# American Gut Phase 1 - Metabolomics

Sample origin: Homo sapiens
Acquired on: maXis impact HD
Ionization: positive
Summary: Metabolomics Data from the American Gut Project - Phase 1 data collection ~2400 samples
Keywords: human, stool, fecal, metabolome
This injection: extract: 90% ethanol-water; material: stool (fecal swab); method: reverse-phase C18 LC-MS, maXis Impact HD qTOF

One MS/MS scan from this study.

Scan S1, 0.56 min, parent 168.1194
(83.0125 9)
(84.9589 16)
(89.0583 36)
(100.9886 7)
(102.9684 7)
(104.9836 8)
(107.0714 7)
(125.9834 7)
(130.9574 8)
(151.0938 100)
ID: Losses from the precursor: NH3 to 151.0938. No confident formula. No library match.
